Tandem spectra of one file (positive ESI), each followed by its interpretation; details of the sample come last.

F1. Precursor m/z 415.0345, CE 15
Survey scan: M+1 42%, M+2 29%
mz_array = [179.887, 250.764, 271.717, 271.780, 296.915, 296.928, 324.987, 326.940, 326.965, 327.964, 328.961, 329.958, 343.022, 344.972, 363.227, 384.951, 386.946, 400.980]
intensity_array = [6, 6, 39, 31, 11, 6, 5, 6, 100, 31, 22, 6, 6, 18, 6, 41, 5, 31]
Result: Reads as inorganic or metal-containing ion. A better scan would help confirm this. Confidence 0.78. Eluted at 937 s.

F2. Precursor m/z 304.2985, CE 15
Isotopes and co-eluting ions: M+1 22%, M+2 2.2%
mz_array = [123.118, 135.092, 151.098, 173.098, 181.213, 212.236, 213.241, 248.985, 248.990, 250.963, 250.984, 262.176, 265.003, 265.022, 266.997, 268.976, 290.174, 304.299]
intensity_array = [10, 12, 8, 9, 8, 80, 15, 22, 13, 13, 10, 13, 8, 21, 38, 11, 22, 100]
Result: [M]+ of C21H38N; a weak lead is Benzododecinium, CCCCCCCCCCCC[N+](C)(C)Cc1ccccc1 or something close to it. Eluted at 944 s.

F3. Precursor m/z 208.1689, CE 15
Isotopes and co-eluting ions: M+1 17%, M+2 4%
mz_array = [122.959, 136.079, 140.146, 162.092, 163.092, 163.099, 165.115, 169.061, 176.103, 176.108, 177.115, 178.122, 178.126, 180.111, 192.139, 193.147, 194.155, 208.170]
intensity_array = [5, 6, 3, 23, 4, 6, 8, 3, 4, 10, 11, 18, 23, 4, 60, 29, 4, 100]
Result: Tentative composition C13H22NO+. Confidence 0.57. Eluted at 948 s.
Annotated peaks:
  m/z 165.115 C10H15NO+•
  m/z 178.122 C11H16NO+
  m/z 192.139 C12H18NO+
  m/z 193.147 C12H19NO+•
  m/z 194.155 C12H20NO+
  m/z 208.170 C13H22NO+ precursor
Ranked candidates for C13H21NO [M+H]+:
  CC(C)(C)c1ccc(O)c(C(C)(C)C)n1 (in silico): 0.14
  none of these: 0.86

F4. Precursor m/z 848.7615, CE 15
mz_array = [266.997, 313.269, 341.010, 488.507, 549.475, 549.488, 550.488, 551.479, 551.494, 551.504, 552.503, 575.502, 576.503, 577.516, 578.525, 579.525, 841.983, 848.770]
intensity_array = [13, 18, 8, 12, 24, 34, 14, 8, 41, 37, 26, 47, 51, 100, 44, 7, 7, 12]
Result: Tentative composition C53H102NO6+. Confidence 0.74. Eluted at 949 s.
Annotated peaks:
  m/z 549.475 C34H63NO4+•
  m/z 549.488 C35H65O4+
  m/z 550.488 C34H64NO4+
  m/z 551.504 C35H67O4+
  m/z 552.503 C34H66NO4+
  m/z 575.502 C37H67O4+
  m/z 576.503 C36H66NO4+
  m/z 577.516 C37H69O4+
  m/z 848.770 C53H102NO6+ precursor

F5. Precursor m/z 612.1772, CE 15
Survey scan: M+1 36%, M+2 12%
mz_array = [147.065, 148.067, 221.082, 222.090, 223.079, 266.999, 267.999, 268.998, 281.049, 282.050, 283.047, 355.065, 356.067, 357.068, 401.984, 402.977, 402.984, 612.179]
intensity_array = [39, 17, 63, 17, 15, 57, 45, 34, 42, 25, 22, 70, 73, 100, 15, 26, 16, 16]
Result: Reads as siloxane background ion. A better scan would help confirm this. Confidence 0.93. Eluted at 949 s.

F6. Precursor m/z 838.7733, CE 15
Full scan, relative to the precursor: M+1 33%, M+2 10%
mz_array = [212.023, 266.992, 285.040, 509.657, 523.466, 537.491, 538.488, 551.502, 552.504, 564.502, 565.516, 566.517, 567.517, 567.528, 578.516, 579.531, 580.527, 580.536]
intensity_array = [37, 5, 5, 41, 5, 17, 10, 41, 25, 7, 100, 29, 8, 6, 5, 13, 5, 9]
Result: Tentative composition C52H102NO6+. What was isolated is the M+2 isotope of that ion. Eluted at 961 s.

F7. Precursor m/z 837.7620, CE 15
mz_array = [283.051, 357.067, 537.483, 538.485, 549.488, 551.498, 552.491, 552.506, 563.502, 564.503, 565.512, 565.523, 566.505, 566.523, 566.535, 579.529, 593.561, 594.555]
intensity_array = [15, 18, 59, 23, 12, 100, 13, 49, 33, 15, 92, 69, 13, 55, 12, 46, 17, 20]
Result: Tentative composition C51H101N2O6+. This ion alone may not settle the call. The spectrum may be mixed. Eluted at 965 s.

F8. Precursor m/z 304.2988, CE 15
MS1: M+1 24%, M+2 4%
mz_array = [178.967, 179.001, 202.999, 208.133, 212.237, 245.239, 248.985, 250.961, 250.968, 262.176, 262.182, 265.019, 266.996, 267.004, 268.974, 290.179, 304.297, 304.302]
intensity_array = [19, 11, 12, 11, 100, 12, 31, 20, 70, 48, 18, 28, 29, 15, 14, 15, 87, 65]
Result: [M]+ of C21H38N; a weak lead is Benzododecinium, CCCCCCCCCCCC[N+](C)(C)Cc1ccccc1 or something close to it. Some main peaks are unassigned, so the spectrum may be mixed. Eluted at 977 s.

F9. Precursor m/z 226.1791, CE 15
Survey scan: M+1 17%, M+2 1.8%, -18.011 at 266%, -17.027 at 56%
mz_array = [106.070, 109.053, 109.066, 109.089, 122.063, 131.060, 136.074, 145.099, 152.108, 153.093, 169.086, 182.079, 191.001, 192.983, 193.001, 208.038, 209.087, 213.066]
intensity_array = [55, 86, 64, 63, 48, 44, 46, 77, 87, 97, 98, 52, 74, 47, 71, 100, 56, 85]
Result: Tentative composition C13H24NO2+. A better scan would help confirm this. Some main peaks are unassigned, so the spectrum may be mixed. Eluted at 979 s.

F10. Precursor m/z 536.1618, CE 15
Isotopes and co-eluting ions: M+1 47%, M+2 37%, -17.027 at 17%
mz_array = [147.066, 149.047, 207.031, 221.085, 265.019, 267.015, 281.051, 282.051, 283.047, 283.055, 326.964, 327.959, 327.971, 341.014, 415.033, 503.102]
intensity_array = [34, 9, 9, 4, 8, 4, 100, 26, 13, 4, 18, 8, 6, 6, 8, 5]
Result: Reads as siloxane background ion. Confidence 0.95. Eluted at 991 s.

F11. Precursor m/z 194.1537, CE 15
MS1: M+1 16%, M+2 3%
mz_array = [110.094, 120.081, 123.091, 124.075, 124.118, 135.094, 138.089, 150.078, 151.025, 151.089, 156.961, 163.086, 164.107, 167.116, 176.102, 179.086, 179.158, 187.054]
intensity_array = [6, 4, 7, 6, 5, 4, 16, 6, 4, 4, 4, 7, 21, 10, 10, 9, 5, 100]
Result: Ion formula C12H20NO+; adduct and structure open. A better scan would help confirm this. Some main peaks are unassigned, so the spectrum may be mixed. Eluted at 998 s.

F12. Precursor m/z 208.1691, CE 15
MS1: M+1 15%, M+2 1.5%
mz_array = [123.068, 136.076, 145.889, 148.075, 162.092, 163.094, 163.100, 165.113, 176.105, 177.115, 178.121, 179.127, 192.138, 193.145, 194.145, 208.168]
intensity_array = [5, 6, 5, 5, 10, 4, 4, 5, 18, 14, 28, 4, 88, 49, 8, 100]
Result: Tentative composition C13H22NO+. This ion alone may not settle the call. Eluted at 1014 s.

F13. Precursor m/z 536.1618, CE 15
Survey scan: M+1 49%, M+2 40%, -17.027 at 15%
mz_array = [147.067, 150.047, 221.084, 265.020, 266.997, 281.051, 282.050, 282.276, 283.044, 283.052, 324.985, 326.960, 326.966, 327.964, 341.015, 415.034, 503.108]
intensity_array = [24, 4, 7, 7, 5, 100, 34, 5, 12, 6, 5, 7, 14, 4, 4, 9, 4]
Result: Reads as siloxane background ion. Confidence 0.95. Eluted at 1024 s.

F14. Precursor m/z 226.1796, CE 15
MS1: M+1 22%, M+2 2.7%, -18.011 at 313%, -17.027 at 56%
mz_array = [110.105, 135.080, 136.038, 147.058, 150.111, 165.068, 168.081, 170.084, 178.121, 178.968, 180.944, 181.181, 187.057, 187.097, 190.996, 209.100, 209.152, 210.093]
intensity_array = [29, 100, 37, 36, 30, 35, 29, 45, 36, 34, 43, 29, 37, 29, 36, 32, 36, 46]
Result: Tentative composition C13H24NO2+. Some main peaks are unassigned, so the spectrum may be mixed. Eluted at 1024 s.

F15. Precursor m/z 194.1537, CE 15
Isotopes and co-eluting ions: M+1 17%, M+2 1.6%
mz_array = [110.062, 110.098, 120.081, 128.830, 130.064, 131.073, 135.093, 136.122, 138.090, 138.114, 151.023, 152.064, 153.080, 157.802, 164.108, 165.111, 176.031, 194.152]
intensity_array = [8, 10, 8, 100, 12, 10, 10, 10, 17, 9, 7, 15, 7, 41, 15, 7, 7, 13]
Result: Tentative composition C12H20NO+. A better scan would help confirm this. Some main peaks are unassigned, so the spectrum may be mixed. Eluted at 1030 s.

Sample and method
Instrument: Waters SYNAPT G2-S
